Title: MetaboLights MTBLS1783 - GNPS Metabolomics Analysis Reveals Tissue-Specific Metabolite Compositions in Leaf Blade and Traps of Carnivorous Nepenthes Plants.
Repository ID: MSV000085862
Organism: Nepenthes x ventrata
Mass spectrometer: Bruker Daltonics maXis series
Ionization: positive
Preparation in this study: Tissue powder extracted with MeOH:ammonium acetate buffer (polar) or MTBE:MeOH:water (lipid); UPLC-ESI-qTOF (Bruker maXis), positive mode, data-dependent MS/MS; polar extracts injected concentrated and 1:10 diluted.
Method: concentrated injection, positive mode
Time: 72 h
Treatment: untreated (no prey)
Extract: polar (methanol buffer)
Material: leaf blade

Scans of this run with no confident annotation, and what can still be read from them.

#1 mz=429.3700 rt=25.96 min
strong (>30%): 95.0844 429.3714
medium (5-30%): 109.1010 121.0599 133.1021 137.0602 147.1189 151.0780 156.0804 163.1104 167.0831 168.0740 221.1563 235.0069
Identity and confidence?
Best ion formula, uncertain: C29H49O2+.

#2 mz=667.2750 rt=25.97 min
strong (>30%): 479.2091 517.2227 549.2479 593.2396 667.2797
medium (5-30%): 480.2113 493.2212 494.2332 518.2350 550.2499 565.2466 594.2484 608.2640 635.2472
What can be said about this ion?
Neutral losses: CH4O to 635.2472.

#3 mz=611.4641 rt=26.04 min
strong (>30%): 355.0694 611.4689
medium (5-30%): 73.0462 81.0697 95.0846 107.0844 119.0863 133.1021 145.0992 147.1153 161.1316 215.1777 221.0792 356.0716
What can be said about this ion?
Fragments with one fitting formula: 161.1316 C12H17+, 119.0863 C9H11+, 81.0697 C6H9+.

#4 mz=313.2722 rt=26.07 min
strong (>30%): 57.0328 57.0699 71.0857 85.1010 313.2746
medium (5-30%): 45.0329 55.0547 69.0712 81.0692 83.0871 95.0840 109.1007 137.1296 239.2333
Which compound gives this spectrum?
Likely the lipid MG 16:0 (C19H38O4, [M+H-H2O]+).
Peaks: 45.0329 C2H5O+; 55.0547 C4H7+; 57.0328 C3H5O+; 57.0699 C4H9+; 71.0857 C5H11+; 81.0692 C6H9+; 85.1010 C6H13+; 95.0840 C7H11+; 109.1007 C8H13+; 313.2746 C19H37O3+ (precursor)

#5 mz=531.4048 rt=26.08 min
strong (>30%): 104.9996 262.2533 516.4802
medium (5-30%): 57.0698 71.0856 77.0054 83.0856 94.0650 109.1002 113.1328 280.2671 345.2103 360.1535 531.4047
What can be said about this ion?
Likely Didodecyl 3,3'-sulphinylbispropionate, CCCCCCCCCCCCOC(=O)CC[S+]([O-])CCC(=O)OCCCCCCCCCCCC or a close isomer (C30H58O5S, [M+H]+).
Chance of each structure for C30H58O5S [M+H]+: 0.71 Didodecyl 3,3'-sulphinylbispropionate, CCCCCCCCCCCCOC(=O)CC[S+]([O-])CCC(=O)OCCCCCCCCCCCC; 0.29 other
Peaks: 57.0698 C4H9+; 71.0856 C5H11+; 77.0054 C2H5OS+; 83.0856 C6H11+; 104.9996 C3H5O2S+; 109.1002 C8H13+; 113.1328 C8H17+; 345.2103 C18H33O4S+; 531.4047 C30H59O5S+ (precursor)

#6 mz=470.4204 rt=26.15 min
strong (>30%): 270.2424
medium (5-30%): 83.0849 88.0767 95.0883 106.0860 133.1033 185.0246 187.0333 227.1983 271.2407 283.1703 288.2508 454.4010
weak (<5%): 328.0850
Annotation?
Best ion formula, uncertain: C28H56NO4+.
Peaks: 83.0849 C6H11+; 88.0767 C4H10NO+; 106.0860 C4H12NO2+; 227.1983 C14H27O2+; 270.2424 C16H32NO2+; 288.2508 C16H34NO3+

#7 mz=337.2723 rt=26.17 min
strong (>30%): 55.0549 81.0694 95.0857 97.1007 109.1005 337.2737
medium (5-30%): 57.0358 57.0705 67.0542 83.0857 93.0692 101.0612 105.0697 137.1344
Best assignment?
A weak lead: MG 18:2, C21H38O4, [M+H-H2O]+.
Peaks: 55.0549 C4H7+; 57.0705 C4H9+; 67.0542 C5H7+; 81.0694 C6H9+; 83.0857 C6H11+; 93.0692 C7H9+; 95.0857 C7H11+; 97.1007 C7H13+; 105.0697 C8H9+; 109.1005 C8H13+; 337.2737 C21H37O3+ (precursor)

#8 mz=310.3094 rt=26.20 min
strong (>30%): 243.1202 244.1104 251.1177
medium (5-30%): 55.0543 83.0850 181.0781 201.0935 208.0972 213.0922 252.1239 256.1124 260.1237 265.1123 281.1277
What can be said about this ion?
Best ion formula, uncertain: C20H40NO+. A better scan would help confirm this. Much of the strong signal is not assigned to this ion.

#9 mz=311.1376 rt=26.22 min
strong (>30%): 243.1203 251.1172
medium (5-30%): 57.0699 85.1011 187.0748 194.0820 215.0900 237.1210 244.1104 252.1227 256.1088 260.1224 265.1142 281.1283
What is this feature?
Tentatively Orantinib, Cc1[nH]c(C=C2C(O)=Nc3ccccc32)c(C)c1CCC(=O)O or a related isomer (C18H18N2O3, [M+H]+).
Chance of each structure for C18H18N2O3 [M+H]+: 0.48 Orantinib, Cc1[nH]c(C=C2C(O)=Nc3ccccc32)c(C)c1CCC(=O)O; 0.52 other
Peaks: 57.0699 C4H9+; 85.1011 C6H13+; 187.0748 C12H11O2+; 194.0820 C10H12NO3+; 251.1172 C16H15N2O+; 256.1088 C16H16O3+•; 281.1283 C17H17N2O2+

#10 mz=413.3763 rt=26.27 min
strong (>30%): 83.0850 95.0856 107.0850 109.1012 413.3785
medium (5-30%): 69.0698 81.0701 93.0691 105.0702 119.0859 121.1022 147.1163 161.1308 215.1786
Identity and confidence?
C29H49O+; most likely C29H48O as [M+H]+. No structure assigned.
Peaks: 69.0698 C5H9+; 81.0701 C6H9+; 83.0850 C6H11+; 93.0691 C7H9+; 95.0856 C7H11+; 105.0702 C8H9+; 107.0850 C8H11+; 109.1012 C8H13+; 119.0859 C9H11+; 147.1163 C11H15+; 161.1308 C12H17+; 215.1786 C16H23+; 413.3785 C29H49O+ (precursor)

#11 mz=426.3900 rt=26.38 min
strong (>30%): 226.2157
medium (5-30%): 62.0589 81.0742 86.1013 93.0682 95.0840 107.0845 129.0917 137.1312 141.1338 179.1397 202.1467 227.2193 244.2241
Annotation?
C26H52NO3+; most likely C26H51NO3 as [M+H]+. No structure assigned. A better scan would help confirm this.
Peaks: 62.0589 C2H8NO+; 95.0840 C7H11+; 107.0845 C8H11+; 129.0917 C7H13O2+; 137.1312 C10H17+; 226.2157 C14H28NO+

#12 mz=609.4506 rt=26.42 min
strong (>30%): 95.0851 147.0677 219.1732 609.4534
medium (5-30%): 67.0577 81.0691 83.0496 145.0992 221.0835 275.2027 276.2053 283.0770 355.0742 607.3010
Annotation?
Best ion formula, uncertain: C39H61O5+. A better scan would help confirm this.

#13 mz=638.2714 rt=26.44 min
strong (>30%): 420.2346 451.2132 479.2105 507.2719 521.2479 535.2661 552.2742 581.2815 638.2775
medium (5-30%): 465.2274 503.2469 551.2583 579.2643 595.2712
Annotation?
Neutral losses: C3H2O3 to 552.2742.

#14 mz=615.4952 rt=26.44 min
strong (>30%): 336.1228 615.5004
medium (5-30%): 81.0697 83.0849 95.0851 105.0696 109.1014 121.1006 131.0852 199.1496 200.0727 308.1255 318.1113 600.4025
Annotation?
Ion formula C39H67O5+; adduct and structure open. A better scan would help confirm this. Much of the strong signal is not assigned to this ion.

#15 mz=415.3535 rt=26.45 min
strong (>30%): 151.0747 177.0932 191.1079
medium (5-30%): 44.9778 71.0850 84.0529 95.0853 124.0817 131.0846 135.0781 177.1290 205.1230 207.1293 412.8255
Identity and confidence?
Ion formula C28H47O2+; adduct and structure open. A better scan would help confirm this.

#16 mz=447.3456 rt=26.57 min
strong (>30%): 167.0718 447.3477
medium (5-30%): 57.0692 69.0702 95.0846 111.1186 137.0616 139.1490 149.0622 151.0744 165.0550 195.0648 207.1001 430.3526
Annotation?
Best ion formula, uncertain: C28H47O4+.

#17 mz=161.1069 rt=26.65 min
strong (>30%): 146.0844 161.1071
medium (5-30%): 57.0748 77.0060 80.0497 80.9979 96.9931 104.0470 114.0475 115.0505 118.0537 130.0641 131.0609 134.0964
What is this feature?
C10H13N2+; most likely C10H12N2 as [M+H]+. No structure assigned.
Peaks: 80.0497 C5H6N+; 130.0641 C9H8N+; 131.0609 C8H7N2+; 134.0964 C9H12N+; 146.0844 C9H10N2+•; 161.1071 C10H13N2+ (precursor)

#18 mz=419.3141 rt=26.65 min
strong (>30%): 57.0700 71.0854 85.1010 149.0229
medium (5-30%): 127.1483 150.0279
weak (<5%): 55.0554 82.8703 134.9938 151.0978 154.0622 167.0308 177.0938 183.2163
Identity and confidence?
Tentative formulas, best first: C26H43O4+ 0.64. If right, neutral C26H42O4, [M+H]+. Assuming C26H43O4+: assigned ions: 149.0229 C8H5O3+, 127.1483 C9H19+, 85.1010 C6H13+, 71.0854 C5H11+, 57.0700 C4H9+. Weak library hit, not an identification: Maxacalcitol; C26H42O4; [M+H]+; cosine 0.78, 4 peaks. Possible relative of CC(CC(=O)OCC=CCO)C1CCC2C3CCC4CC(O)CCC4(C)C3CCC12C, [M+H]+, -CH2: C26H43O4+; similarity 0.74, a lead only.

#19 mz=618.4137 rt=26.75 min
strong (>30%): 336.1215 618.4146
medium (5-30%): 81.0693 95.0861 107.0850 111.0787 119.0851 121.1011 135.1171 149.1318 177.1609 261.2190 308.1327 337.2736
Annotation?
Fragments with one fitting formula: 149.1318 C11H17+, 135.1171 C10H15+, 121.1011 C9H13+, 119.0851 C9H11+, 107.0850 C8H11+, 95.0861 C7H11+, 81.0693 C6H9+.

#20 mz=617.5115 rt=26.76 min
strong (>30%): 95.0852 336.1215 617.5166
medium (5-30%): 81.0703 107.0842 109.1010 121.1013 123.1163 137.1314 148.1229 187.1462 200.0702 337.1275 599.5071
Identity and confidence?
Best ion formula, uncertain: C39H69O5+.

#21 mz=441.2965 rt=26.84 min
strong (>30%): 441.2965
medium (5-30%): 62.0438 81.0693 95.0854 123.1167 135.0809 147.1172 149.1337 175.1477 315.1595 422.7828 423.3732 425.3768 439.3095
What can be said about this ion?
Best ion formula, uncertain: C26H42NaO4+. A better scan would help confirm this.

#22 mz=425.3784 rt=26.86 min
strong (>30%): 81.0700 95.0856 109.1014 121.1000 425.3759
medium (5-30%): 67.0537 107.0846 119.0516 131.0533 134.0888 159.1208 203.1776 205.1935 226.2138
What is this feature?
Best ion formula, uncertain: C30H49O+.

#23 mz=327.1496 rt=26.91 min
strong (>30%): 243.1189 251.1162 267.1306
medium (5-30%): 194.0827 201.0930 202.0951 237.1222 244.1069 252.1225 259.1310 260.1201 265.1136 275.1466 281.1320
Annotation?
Probably not a sample metabolite as such: calcium adduct ion, CaC13H27N4OS+.

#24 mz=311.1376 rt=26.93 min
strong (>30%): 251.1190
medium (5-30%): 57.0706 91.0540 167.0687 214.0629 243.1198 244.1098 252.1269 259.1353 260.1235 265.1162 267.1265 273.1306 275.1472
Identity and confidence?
Tentatively Orantinib, Cc1[nH]c(C=C2C(O)=Nc3ccccc32)c(C)c1CCC(=O)O or a related isomer (C18H18N2O3, [M+H]+).
Chance of each structure for C18H18N2O3 [M+H]+: 0.45 Orantinib, Cc1[nH]c(C=C2C(O)=Nc3ccccc32)c(C)c1CCC(=O)O; 0.55 other
Peaks: 57.0706 C4H9+; 91.0540 C7H7+; 167.0687 C9H11O3+; 251.1190 C16H15N2O+; 267.1265 C17H17NO2+•

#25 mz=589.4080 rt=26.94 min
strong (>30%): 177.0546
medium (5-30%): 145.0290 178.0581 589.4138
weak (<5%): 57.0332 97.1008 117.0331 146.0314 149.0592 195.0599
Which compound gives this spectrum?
Best ion formula, uncertain: C35H57O7+.
Peaks: 145.0290 C9H5O2+; 177.0546 C10H9O3+; 589.4138 C35H57O7+ (precursor)

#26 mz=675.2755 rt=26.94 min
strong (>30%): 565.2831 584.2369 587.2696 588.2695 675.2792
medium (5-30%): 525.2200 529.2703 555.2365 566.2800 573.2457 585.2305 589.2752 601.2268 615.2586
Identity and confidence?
Neutral losses: C2H4O2 to 615.2586.

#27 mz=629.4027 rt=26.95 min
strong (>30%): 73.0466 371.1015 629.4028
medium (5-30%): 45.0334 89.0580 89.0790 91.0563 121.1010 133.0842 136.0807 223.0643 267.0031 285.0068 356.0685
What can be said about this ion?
Fragments with one fitting formula: 121.1010 C9H13+, 45.0334 C2H5O+.

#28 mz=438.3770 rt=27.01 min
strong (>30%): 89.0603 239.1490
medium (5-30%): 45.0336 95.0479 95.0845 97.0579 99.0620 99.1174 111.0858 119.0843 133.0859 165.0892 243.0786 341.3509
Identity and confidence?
Best ion formula, uncertain: C23H52NO6+. A better scan would help confirm this.
Chance of each structure for C23H48O6 [M+NH4]+: 0.24 2-[2-[2-[2-(2-tridecoxyethoxy)ethoxy]ethoxy]ethoxy]ethanol, CCCCCCCCCCCCCOCCOCCOCCOCCOCCO; 0.04 CCCCCCCCCC(CCC)OCCOCCOCCOCCOCCO; 0.72 other
Peaks: 45.0336 C2H5O+; 95.0479 C6H7O+; 95.0845 C7H11+; 99.1174 C7H15+; 119.0843 C9H11+; 165.0892 C10H13O2+; 239.1490 C10H23O6+

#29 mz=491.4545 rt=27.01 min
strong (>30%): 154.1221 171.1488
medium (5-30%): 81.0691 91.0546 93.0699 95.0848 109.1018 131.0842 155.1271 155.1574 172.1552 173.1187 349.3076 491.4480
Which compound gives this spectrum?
Fragments with one fitting formula: 109.1018 C8H13+, 93.0699 C7H9+, 91.0546 C7H7+. Tentative formulas, best first: C31H59N2O2+ 0.43.
